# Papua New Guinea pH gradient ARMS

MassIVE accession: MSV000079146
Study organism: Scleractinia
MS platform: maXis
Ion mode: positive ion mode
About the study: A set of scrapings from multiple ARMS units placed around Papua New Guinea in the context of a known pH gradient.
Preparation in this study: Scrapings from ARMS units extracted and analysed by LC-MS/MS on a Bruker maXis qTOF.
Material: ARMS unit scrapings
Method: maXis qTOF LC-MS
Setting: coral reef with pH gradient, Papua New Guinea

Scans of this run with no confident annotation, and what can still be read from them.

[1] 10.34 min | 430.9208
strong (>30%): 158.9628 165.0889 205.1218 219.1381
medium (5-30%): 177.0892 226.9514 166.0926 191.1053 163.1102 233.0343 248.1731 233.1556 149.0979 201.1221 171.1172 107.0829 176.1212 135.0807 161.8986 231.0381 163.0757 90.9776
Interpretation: Reads as inorganic or metal-containing ion. A better scan would help confirm this. Estimated probability 0.70.

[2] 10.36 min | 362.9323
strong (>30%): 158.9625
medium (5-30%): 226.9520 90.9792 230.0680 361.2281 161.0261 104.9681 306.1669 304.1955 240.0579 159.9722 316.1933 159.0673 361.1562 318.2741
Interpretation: Reads as inorganic or metal-containing ion. Estimated probability 0.80.

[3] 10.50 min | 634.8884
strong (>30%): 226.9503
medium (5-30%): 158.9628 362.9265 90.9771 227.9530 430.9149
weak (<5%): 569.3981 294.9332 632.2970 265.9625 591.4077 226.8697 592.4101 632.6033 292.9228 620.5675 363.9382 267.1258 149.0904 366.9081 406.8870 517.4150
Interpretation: Reads as inorganic or metal-containing ion. Estimated probability 0.80.

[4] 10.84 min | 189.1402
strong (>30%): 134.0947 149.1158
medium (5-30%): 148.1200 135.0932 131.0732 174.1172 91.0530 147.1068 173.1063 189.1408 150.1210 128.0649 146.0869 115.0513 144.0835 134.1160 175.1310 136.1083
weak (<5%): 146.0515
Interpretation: Ion formula probably C12H17N2+. A better scan would help confirm this. Much of the strong signal is not assigned to this ion.

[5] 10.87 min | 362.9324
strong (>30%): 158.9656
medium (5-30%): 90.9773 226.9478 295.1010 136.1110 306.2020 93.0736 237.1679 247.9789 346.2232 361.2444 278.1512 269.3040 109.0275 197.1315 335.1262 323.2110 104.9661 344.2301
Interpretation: Reads as inorganic or metal-containing ion. A better scan would help confirm this. Estimated probability 0.76.

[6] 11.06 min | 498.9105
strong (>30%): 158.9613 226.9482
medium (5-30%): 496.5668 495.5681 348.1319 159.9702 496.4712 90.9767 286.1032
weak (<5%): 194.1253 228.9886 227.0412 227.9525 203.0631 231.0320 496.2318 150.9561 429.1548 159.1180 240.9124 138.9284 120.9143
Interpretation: Reads as inorganic or metal-containing ion. Estimated probability 0.80.

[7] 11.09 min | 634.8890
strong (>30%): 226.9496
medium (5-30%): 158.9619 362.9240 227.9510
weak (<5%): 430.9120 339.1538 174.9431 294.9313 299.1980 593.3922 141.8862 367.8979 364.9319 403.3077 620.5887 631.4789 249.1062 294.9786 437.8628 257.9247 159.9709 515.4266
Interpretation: Reads as inorganic or metal-containing ion. Estimated probability 0.80.

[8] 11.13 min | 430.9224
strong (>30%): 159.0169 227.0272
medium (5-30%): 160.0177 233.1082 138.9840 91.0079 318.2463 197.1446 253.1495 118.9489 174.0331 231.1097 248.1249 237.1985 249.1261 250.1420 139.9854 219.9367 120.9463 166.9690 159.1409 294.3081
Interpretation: Reads as inorganic or metal-containing ion. A better scan would help confirm this. Estimated probability 0.76.

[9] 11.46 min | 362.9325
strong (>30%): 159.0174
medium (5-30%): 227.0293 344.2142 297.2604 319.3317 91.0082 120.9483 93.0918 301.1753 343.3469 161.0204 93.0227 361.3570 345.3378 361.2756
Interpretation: Reads as inorganic or metal-containing ion. A better scan would help confirm this. Estimated probability 0.61.

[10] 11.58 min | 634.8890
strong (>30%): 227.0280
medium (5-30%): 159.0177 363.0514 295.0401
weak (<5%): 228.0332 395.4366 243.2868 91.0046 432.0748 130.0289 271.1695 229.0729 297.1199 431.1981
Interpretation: Reads as inorganic or metal-containing ion. A better scan would help confirm this. Estimated probability 0.64.

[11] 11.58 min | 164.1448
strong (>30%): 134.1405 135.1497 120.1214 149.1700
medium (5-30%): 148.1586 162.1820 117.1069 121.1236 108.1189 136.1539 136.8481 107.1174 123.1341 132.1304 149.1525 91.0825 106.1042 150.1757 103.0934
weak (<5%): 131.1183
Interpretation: Ion formula probably C11H18N+. A better scan would help confirm this. Much of the strong signal is not assigned to this ion.

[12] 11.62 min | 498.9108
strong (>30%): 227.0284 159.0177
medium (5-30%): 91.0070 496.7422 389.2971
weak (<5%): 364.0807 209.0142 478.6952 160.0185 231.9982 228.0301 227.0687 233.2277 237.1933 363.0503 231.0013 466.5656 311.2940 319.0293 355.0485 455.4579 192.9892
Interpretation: Reads as inorganic or metal-containing ion. A better scan would help confirm this. Estimated probability 0.61.

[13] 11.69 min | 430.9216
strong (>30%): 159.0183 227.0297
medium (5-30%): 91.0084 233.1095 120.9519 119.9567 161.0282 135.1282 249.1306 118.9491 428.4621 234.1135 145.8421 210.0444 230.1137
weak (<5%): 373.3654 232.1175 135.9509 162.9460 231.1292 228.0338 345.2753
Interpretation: Reads as inorganic or metal-containing ion. A better scan would help confirm this. Estimated probability 0.51.

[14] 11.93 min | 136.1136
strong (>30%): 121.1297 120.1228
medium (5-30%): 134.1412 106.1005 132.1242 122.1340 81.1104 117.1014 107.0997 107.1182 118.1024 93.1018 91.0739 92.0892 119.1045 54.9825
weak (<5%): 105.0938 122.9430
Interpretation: Ion formula probably C9H14N+. A better scan would help confirm this. Much of the strong signal is not assigned to this ion.

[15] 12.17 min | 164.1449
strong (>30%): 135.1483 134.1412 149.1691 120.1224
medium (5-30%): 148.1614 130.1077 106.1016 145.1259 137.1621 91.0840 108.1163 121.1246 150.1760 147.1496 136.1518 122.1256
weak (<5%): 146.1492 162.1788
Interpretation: Ion formula probably C11H18N+. A better scan would help confirm this. Much of the strong signal is not assigned to this ion.

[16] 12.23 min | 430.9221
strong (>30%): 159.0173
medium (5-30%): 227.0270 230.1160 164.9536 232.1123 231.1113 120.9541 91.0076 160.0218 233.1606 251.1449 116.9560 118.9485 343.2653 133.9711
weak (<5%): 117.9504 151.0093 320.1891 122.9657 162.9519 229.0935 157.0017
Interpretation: Reads as inorganic or metal-containing ion. A better scan would help confirm this. Estimated probability 0.55.

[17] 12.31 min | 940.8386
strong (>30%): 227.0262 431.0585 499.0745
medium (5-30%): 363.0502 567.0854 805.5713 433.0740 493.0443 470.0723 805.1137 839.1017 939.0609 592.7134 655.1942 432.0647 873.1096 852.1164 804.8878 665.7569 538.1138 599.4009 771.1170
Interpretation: Ion formula probably C60H110NO6+. A better scan would help confirm this. Much of the strong signal is not assigned to this ion.

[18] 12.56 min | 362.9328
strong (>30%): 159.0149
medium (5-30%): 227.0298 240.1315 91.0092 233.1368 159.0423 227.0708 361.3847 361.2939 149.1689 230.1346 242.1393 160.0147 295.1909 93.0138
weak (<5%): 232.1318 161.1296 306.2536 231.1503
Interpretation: Reads as inorganic or metal-containing ion. A better scan would help confirm this. Estimated probability 0.52.

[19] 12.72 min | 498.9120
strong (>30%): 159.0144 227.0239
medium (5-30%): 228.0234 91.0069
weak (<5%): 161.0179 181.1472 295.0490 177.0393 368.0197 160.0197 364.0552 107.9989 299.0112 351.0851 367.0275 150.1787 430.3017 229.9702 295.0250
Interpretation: Reads as inorganic or metal-containing ion. A better scan would help confirm this. Estimated probability 0.67.

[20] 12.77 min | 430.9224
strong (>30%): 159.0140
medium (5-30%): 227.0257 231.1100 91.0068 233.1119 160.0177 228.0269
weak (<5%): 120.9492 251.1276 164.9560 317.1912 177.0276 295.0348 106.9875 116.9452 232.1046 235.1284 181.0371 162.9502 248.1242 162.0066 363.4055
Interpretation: Reads as inorganic or metal-containing ion. A better scan would help confirm this. Estimated probability 0.66.

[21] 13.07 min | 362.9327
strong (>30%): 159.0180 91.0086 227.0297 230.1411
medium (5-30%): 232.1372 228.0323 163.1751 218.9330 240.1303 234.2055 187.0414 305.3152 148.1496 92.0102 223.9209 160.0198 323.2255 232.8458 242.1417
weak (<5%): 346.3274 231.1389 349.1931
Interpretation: Reads as inorganic or metal-containing ion. A better scan would help confirm this. Estimated probability 0.72.

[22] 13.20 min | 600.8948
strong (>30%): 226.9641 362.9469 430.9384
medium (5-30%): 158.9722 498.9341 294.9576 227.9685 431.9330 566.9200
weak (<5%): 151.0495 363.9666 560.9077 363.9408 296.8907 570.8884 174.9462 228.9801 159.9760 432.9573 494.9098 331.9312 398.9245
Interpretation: Reads as inorganic or metal-containing ion. Estimated probability 0.80.
